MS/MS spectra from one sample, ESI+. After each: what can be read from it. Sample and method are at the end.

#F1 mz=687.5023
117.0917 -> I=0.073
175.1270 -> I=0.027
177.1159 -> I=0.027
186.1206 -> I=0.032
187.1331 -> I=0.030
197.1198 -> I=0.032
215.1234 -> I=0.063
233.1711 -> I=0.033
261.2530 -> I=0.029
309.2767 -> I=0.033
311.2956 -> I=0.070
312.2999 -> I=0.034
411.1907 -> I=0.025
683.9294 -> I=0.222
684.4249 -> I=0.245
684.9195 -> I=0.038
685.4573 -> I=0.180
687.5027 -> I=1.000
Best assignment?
Low-mass fragments fit 117.0917 C6H13O2+. No confident formula. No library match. It comes off at 7.8 min.

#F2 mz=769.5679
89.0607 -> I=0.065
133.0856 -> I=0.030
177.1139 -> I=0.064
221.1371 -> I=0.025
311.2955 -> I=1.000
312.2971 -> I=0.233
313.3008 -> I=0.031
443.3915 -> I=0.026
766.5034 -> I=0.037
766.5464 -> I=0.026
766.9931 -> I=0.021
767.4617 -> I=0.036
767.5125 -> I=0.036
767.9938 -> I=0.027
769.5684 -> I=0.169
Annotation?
Ion C40H81O13+, likely [M+H]+ of C40H80O13; structure open. A better scan would help confirm this. Estimated probability 0.81. It comes off at 7.8 min.
Annotated peaks: 89.0607: C4H9O2+ | 311.2955: C20H39O2+ | 769.5684: C40H81O13+ (precursor)
Structure candidates for C40H80O13 [M+H]+, most likely first: CCCCCCCCCCCCCCCCCC(=O)OCCOCCOCCOCCOCCOCCOCCOCCOCCOCCOCCO 38% | other 62%

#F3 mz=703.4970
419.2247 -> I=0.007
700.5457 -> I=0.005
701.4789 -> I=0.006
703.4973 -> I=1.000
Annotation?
Ion C36H72NaO11+, likely [M+Na]+ of C36H72O11; structure open. It comes off at 7.9 min.

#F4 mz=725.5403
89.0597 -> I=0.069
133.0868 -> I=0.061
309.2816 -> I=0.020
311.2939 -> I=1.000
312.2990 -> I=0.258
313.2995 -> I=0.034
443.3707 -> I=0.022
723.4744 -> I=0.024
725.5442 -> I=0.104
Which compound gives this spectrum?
Best ion formula, uncertain: C38H77O12+. Another ion of the same compound would help confirm this. Estimated probability 0.78. It comes off at 7.9 min.
Annotated peaks: 89.0597: C4H9O2+ | 133.0868: C6H13O3+ | 311.2939: C20H39O2+ | 725.5442: C38H77O12+ (precursor)

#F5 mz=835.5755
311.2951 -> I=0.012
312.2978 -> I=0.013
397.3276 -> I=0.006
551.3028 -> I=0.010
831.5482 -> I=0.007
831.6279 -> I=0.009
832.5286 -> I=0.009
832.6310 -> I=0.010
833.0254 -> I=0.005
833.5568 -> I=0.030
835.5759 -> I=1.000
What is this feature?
Best ion formula, uncertain: C42H84NaO14+. Another ion of the same compound would help confirm this. It comes off at 7.8 min.

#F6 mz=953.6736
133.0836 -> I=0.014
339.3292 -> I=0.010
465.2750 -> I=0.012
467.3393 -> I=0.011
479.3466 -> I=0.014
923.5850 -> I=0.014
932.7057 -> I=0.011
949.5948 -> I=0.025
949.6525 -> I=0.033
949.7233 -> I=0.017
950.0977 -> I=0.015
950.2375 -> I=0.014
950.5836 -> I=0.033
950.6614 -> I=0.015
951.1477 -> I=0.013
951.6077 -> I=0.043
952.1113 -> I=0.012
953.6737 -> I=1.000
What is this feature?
Best ion formula, uncertain: C48H98NaO16+. Another ion of the same compound would help confirm this. It comes off at 8.1 min.

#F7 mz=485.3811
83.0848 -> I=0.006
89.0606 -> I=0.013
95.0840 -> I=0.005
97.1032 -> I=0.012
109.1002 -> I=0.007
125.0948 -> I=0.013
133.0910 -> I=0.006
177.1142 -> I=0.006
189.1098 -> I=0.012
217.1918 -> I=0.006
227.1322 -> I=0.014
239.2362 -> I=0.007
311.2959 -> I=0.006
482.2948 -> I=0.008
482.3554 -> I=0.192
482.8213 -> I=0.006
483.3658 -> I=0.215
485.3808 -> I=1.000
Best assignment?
Best ion formula, uncertain: C26H54NaO6+. A better scan would help confirm this. It comes off at 7.6 min.

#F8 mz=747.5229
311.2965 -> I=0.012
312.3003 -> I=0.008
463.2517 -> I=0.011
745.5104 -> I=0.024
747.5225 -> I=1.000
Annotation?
Best ion formula, uncertain: C38H76NaO12+. It comes off at 7.9 min.

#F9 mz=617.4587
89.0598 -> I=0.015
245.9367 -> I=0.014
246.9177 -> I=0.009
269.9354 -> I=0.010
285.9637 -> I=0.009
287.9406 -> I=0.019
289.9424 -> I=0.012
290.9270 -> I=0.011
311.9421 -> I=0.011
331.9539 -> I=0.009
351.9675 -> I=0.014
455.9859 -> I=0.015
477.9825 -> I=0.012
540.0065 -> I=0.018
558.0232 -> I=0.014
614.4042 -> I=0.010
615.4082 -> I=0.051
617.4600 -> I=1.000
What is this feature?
Best ion formula, uncertain: C32H66NaO9+. Another ion of the same compound would help confirm this. It comes off at 7.7 min.

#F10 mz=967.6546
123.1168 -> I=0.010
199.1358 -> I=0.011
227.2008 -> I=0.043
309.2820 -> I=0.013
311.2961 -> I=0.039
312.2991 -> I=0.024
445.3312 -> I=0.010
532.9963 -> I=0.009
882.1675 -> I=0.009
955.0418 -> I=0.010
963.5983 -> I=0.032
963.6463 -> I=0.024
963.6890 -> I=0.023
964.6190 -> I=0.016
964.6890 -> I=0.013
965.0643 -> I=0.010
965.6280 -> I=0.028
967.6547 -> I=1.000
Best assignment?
Best ion formula, uncertain: C48H96NaO17+. Another ion of the same compound would help confirm this. It comes off at 7.8 min.

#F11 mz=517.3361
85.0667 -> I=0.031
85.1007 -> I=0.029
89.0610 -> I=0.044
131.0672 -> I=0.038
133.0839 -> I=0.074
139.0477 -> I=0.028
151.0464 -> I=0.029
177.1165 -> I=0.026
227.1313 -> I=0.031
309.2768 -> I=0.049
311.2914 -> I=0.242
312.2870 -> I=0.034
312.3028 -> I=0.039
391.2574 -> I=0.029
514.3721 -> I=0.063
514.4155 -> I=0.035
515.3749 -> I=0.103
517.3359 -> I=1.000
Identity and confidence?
Best ion formula, uncertain: C27H49O9+. A better scan would help confirm this. It comes off at 7.7 min.

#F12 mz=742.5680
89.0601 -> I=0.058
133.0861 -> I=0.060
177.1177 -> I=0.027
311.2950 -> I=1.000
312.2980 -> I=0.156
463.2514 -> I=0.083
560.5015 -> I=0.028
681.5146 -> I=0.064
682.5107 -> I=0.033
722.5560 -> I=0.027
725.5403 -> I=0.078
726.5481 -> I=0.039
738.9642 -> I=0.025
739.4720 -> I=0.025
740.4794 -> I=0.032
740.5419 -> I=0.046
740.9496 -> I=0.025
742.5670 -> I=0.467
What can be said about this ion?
Tentatively CCCCCCCCCCCCCCCCCC(=O)OCCOCCOCCOCCOCCOCCOCCOCCOCCOCCO or a related isomer (C38H76O12, [M+NH4]+). Class: Fatty Acyls. Estimated probability 0.66. It comes off at 7.9 min.
Annotated peaks: 89.0601: C4H9O2+ | 133.0861: C6H13O3+ | 311.2950: C20H39O2+ | 681.5146: C36H73O11+ | 725.5403: C38H77O12+ | 742.5670: C38H80NO12+ (precursor)
Structure candidates for C38H76O12 [M+NH4]+, most likely first: CCCCCCCCCCCCCCCCCC(=O)OCCOCCOCCOCCOCCOCCOCCOCCOCCOCCO 66% | other 34%

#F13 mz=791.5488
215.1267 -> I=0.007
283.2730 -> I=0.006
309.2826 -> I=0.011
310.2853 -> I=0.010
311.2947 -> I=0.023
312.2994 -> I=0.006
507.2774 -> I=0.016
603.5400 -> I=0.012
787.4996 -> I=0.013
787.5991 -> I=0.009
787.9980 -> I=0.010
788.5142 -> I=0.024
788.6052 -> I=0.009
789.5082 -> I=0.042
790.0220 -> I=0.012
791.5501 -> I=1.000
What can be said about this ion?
Composition C40H80NaO13+; not identified further. Another ion of the same compound would help confirm this. It comes off at 7.8 min.

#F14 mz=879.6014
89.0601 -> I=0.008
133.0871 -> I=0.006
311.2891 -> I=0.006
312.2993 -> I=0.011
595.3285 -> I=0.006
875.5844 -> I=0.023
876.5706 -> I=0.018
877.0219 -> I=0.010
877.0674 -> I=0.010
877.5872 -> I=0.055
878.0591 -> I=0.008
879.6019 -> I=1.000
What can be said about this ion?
Best ion formula, uncertain: C44H88NaO15+. Another ion of the same compound would help confirm this. It comes off at 7.8 min.

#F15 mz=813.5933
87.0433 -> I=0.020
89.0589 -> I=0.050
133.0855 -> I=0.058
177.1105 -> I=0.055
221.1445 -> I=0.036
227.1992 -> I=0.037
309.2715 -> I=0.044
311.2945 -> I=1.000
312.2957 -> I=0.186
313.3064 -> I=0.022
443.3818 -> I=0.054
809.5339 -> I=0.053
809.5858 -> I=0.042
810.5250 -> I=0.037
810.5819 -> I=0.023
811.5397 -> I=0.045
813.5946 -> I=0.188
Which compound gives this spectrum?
Tentatively CCCCCCCCCCCCCCCCCC(=O)OCCOCCOCCOCCOCCOCCOCCOCCOCCOCCOCCOCCO or a related isomer (C42H84O14, [M+H]+). A better scan would help confirm this. Estimated probability 0.54. It comes off at 7.8 min.
Annotated peaks: 89.0589: C4H9O2+ | 133.0855: C6H13O3+ | 311.2945: C20H39O2+ | 813.5946: C42H85O14+ (precursor)
Structure candidates for C42H84O14 [M+H]+, most likely first: CCCCCCCCCCCCCCCCCC(=O)OCCOCCOCCOCCOCCOCCOCCOCCOCCOCCOCCOCCO 54% | CCCCCCCCC(CCCCCCCC)C(=O)OCCOCCOCCOCCOCCOCCOCCOCCOCCOCCOCCOCCO 3% | other 43%

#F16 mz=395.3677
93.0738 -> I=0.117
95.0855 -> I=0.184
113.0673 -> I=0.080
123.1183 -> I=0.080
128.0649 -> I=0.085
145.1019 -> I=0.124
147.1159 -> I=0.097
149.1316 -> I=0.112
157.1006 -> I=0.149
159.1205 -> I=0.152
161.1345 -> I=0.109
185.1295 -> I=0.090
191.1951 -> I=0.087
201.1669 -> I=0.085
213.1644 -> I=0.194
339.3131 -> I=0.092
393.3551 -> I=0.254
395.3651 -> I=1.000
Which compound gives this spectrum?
Best ion formula, uncertain: C29H47+. It comes off at 7.7 min.

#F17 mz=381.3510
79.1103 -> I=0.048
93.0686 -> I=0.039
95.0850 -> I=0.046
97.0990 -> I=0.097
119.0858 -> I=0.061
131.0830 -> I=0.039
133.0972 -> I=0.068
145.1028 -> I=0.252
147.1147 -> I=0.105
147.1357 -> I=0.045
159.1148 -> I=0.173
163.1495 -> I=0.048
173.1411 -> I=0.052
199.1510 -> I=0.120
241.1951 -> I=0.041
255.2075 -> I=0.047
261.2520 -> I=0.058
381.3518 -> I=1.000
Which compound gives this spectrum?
Best ion formula, uncertain: C28H45+. It comes off at 8.0 min.

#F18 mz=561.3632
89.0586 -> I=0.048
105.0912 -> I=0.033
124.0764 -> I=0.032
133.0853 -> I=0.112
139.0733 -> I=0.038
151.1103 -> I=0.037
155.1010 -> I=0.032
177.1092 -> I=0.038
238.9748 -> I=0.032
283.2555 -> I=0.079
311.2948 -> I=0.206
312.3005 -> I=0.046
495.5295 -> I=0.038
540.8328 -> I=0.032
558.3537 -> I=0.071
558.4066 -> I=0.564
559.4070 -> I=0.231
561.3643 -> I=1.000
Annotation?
Low-mass fragments fit 124.0764 C7H10NO+, 105.0912 C5H13O2+. No confident formula. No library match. It comes off at 7.7 min.

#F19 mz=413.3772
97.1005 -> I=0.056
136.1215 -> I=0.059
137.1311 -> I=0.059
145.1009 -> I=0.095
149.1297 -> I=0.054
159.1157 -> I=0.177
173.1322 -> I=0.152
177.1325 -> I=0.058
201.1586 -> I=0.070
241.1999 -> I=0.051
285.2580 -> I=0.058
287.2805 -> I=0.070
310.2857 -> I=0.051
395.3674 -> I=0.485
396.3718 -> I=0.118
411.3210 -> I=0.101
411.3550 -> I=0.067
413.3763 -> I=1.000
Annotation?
Composition C29H49O+; not identified further. It comes off at 7.7 min.

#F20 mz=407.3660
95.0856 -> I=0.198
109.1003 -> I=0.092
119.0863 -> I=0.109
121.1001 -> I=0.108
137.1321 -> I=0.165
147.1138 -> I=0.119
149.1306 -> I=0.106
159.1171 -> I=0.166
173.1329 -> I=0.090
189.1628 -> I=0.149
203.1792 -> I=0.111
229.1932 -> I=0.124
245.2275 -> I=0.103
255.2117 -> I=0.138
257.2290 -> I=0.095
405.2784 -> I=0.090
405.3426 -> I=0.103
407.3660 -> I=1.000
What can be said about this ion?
Best ion formula, uncertain: C30H47+. A better scan would help confirm this. It comes off at 7.7 min.

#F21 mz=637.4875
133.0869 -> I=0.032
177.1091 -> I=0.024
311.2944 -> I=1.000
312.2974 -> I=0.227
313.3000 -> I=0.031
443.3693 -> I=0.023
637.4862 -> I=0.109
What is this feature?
Best ion formula, uncertain: C34H69O10+. A better scan would help confirm this. Estimated probability 0.72. It comes off at 7.9 min.
Annotated peaks: 311.2944: C20H39O2+ | 637.4862: C34H69O10+ (precursor)
Structure candidates for C34H68O10 [M+H]+, most likely first: CCCCCCCCCCCCCCCCCC(=O)OCCOCCOCCOCCOCCOCCOCCOCCO 25% | CC(C)CCCCCCCCCCCCCCC(=O)OCCOCCOCCOCCOCCOCCOCCOCCO 3% | other 72%

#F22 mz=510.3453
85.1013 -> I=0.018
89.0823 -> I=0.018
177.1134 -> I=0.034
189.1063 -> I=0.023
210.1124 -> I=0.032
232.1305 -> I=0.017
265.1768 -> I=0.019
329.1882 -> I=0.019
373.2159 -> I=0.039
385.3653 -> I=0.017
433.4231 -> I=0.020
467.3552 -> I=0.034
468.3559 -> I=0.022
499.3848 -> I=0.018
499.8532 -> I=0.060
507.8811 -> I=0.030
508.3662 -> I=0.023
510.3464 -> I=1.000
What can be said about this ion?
Best ion formula, uncertain: C25H54NO5P2+. A better scan would help confirm this. It comes off at 8.1 min.

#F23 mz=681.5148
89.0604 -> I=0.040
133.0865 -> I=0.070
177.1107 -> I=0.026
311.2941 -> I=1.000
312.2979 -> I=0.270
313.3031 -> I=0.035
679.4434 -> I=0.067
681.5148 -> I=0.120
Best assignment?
Tentatively CCCCCCCCCCCCCCCCCC(=O)OCCOCCOCCOCCOCCOCCOCCOCCOCCO or a related isomer (C36H72O11, [M+H]+). Class: Fatty Acyls. Estimated probability 0.67. It comes off at 7.9 min.
Annotated peaks: 89.0604: C4H9O2+ | 133.0865: C6H13O3+ | 311.2941: C20H39O2+ | 681.5148: C36H73O11+ (precursor)
Structure candidates for C36H72O11 [M+H]+, most likely first: CCCCCCCCCCCCCCCCCC(=O)OCCOCCOCCOCCOCCOCCOCCOCCOCCO 67% | other 33%

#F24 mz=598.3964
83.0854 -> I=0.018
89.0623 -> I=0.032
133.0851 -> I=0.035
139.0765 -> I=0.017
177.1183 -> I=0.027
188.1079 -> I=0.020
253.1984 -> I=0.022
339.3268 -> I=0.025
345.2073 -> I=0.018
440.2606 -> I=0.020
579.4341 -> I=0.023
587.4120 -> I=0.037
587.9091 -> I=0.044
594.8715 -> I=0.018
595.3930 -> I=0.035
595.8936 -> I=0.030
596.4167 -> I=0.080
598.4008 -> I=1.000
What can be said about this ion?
Low-mass fragments fit 83.0854 C6H11+. No confident formula. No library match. It comes off at 8.1 min.

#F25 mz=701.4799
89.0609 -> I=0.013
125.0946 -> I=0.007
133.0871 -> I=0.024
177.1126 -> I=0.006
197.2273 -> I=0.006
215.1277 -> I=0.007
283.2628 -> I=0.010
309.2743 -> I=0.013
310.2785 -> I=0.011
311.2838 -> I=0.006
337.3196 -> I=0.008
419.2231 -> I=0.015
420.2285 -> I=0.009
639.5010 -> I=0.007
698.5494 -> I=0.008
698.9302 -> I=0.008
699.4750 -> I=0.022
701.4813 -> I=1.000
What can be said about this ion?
Best ion formula, uncertain: C36H70NaO11+. A better scan would help confirm this. It comes off at 7.5 min.
